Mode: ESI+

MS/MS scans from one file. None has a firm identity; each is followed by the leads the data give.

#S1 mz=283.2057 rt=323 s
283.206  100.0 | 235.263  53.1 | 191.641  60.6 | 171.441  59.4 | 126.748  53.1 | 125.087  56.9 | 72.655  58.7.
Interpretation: Tentative composition C20H27O+. May be an in-source fragment. Much of the strong signal is not assigned to this ion.

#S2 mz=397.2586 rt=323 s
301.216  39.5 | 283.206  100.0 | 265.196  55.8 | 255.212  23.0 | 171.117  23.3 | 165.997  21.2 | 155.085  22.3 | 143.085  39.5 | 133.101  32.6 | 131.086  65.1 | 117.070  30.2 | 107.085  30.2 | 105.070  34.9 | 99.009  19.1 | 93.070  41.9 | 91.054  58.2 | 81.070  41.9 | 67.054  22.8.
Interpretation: Likely formula C22H36O6 ([M+H]+, ion C22H37O6+).
Fragment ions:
301.216 C20H29O2+
283.206 C20H27O+
265.196 C20H25+
255.212 C19H27+
171.117 C13H15+
155.085 C12H11+
143.085 C11H11+
133.101 C10H13+
131.086 C10H11+
117.070 C9H9+
107.085 C8H11+
105.070 C8H9+
93.070 C7H9+
91.054 C7H7+
81.070 C6H9+
67.054 C5H7+
Structure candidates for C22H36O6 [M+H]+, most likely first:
PGF2alpha-11-acetate, CCCCCC(O)C=CC1C(OC(C)=O)CC(O)C1CC=CCCCC(=O)O, p=0.15
CCCCCC(C=CC1C(O)CC(O)C1CC=CCCCC(=O)O)OC(C)=O, p=0.06
not listed, p=0.79

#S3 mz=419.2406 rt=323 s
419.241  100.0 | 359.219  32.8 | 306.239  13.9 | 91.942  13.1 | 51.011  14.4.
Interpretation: Tentative composition C22H36NaO6+.

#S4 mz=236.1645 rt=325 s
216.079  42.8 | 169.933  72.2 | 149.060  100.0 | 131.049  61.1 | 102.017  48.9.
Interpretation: Ion formula C14H22NO2+; adduct and structure open. Much of the strong signal is not assigned to this ion.

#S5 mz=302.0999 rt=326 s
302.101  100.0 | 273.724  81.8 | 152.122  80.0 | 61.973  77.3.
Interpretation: Ion formula C14H17NNaO5+; adduct and structure open. This ion alone may not settle the call. Much of the strong signal is not assigned to this ion.

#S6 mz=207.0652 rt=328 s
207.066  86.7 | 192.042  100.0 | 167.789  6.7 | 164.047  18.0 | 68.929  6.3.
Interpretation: Tentatively Eugenin, COc1cc(O)c2c(=O)cc(C)oc2c1 or a related isomer (C11H10O4, [M+H]+).
Fragment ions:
207.066 C11H11O4+ precursor
192.042 C10H8O4+•
164.047 C9H8O3+•
Structure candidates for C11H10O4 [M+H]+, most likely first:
Eugenin, COc1cc(O)c2c(=O)cc(C)oc2c1, p=0.47
5-hydroxy-6-methoxy-2-methylchromen-4-one, COc1ccc2oc(C)cc(=O)c2c1O, p=0.07
7-hydroxy-4-methoxy-8-methylchromen-2-one, COc1cc(=O)oc2c(C)c(O)ccc12, p=0.07
7-hydroxy-5-methoxy-3-methylchromen-2-one, COc1cc(O)cc2oc(=O)c(C)cc12, p=0.05
not listed, p=0.34

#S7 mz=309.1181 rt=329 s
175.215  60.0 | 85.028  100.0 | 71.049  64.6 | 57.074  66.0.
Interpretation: Ion formula C12H21O9+; adduct and structure open.
Fragment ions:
85.028 C4H5O2+
71.049 C4H7O+
Structure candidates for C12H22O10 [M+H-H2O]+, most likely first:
Neohesperidose, CC1OC(OC2C(O)OC(CO)C(O)C2O)C(O)C(O)C1O, p=0.30
Robinose, CC1OC(OCC2OC(O)C(O)C(O)C2O)C(O)C(O)C1O, p=0.09
CC1OC(OC2OC(CO)C(O)C(O)C2O)C(O)C(O)C1O, p=0.06
not listed, p=0.55

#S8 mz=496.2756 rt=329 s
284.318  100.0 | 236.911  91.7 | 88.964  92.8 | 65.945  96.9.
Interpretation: Tentative composition C22H42NO11+. This ion alone may not settle the call. Much of the strong signal is not assigned to this ion.

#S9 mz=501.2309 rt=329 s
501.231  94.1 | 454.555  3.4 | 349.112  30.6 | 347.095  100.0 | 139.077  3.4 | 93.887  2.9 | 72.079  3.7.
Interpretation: Tentative composition C22H38NaO11+.
Fragment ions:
501.231 C22H38NaO11+ precursor
349.112 C12H22NaO10+
347.095 C12H20NaO10+

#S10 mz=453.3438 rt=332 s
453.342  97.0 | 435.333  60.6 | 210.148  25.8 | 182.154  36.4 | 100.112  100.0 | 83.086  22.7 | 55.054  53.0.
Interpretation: [M+H]+ of C24H44N4O4; best candidate, uncertain: O=C1CCCCC(=O)NCCCCCCNC(=O)CCCCC(=O)NCCCCCCN1.
Fragment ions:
453.342 C24H45N4O4+ precursor
435.333 C24H43N4O3+
210.148 C12H20NO2+
182.154 C11H20NO+
100.112 C6H14N+
83.086 C6H11+
55.054 C4H7+
Structure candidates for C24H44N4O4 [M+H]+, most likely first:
O=C1CCCCC(=O)NCCCCCCNC(=O)CCCCC(=O)NCCCCCCN1, p=0.54
not listed, p=0.46

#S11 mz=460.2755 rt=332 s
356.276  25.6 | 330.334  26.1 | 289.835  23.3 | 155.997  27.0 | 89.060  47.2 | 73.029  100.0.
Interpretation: By mass alone: 89.060 C4H9O2+, 73.029 C3H5O2+. Formula: undetermined. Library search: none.

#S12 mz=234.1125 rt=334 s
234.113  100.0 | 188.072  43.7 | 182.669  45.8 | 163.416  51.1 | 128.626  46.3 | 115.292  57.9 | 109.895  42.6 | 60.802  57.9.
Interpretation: Ion formula C13H16NO3+; adduct and structure open. This scan alone may not settle the call. Much of the strong signal is not assigned to this ion.

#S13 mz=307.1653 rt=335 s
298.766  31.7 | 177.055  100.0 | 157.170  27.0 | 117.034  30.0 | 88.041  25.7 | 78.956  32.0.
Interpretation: Tentatively COc1cc(C=CC(=O)NCCCCNC(C)=O)ccc1O or a related isomer (C16H22N2O4, [M+H]+).
Fragment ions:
177.055 C10H9O3+
117.034 C8H5O+
Structure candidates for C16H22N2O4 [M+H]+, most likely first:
COc1cc(C=CC(=O)NCCCCNC(C)=O)ccc1O, p=0.23
not listed, p=0.77

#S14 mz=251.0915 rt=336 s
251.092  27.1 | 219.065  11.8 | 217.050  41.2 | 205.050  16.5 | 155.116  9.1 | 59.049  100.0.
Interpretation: Likely formula C13H14O5 ([M+H]+, ion C13H15O5+).
Fragment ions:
251.092 C13H15O5+ precursor
219.065 C12H11O4+
217.050 C12H9O4+
205.050 C11H9O4+
59.049 C3H7O+

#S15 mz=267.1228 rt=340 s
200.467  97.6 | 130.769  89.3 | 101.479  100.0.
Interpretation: Ion formula C14H19O5+; adduct and structure open. This ion alone may not settle the call. Much of the strong signal is not assigned to this ion.

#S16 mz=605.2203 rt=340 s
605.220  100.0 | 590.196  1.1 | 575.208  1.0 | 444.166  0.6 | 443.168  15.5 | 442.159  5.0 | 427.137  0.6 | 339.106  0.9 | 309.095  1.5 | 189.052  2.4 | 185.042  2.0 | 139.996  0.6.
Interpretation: Tentatively Tortoside B (Manglieside E), COc1cc(C2OCC(Cc3cc(OC)c(OC4OC(CO)C(O)C(O)C4O)c(OC)c3)C2CO)cc(OC)c1O or a related isomer (C28H38O13, [M+Na]+).
Fragment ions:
605.220 C28H38NaO13+ precursor
443.168 C22H28NaO8+
339.106 C14H20NaO8+
309.095 C13H18NaO7+
189.052 C9H10NaO3+
185.042 C6H10NaO5+
Structure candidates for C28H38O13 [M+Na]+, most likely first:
Tortoside B (Manglieside E), COc1cc(C2OCC(Cc3cc(OC)c(OC4OC(CO)C(O)C(O)C4O)c(OC)c3)C2CO)cc(OC)c1O, p=0.19
5,5'-Dimethoxylariciresinol 4-O-glucoside, COc1cc(CC2COC(c3cc(OC)c(OC4OC(CO)C(O)C(O)C4O)c(OC)c3)C2CO)cc(OC)c1O, p=0.15
COc1cc(C2CC(CO)C(Cc3cc(OC)c(OC4OC(CO)C(O)C(O)C4O)c(OC)c3)O2)cc(OC)c1O, p=0.07
not listed, p=0.59

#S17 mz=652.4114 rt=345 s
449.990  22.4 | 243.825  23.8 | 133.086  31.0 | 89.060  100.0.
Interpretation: [M+NH4]+ of C28H58O15, probably HO-PEG14-OH, OCCOCCOCCOCCOCCOCCOCCOCCOCCOCCOCCOCCOCCOCCO. Class: Organooxygen compounds.
Fragment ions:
133.086 C6H13O3+ (*CCOCCOCCO)
89.060 C4H9O2+ (*CCOCCO)
Structure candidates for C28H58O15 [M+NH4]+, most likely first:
HO-PEG14-OH, OCCOCCOCCOCCOCCOCCOCCOCCOCCOCCOCCOCCOCCOCCO, p=0.80
not listed, p=0.20

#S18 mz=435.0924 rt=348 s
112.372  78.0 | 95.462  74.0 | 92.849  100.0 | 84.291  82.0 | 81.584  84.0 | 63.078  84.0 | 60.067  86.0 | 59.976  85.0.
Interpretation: Ion formula C20H19O11+; adduct and structure open. This ion alone may not settle the call. Much of the strong signal is not assigned to this ion.

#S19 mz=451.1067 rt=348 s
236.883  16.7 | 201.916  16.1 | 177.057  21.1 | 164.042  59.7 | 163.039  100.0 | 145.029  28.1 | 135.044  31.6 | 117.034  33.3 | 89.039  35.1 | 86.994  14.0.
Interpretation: By mass alone: 89.039 C7H5+. Candidate ion formulas, none certain: C22H19N4O5S+ (79% of fragment height). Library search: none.

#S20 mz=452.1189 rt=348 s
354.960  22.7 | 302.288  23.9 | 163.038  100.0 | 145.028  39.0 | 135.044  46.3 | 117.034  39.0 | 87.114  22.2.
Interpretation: [M+NH4]+ of C20H18O11, probably Fukinolic acid, O=C(C=Cc1ccc(O)c(O)c1)OC(C(=O)O)C(O)(Cc1ccc(O)c(O)c1)C(=O)O.
Fragment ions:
163.038 C9H7O3+ caffeoyl acylium
145.028 C9H5O2+
135.044 C8H7O2+ (*C=Cc1ccc(O)c(O)c1)
117.034 C8H5O+
Structure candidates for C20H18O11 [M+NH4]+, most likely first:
Fukinolic acid, O=C(C=Cc1ccc(O)c(O)c1)OC(C(=O)O)C(O)(Cc1ccc(O)c(O)c1)C(=O)O, p=0.72
not listed, p=0.28

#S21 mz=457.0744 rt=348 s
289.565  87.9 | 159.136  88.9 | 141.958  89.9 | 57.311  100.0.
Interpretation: Ion formula C20H18NaO11+; adduct and structure open. This ion alone may not settle the call. Much of the strong signal is not assigned to this ion.

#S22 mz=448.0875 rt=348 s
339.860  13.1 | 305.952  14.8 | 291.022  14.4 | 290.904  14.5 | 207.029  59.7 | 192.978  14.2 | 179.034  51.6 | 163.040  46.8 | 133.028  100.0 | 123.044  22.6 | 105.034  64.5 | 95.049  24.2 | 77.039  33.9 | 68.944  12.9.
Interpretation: By mass alone: 123.044 C7H7O2+, 95.049 C6H7O+, 77.039 C6H5+. Formula: undetermined. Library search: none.
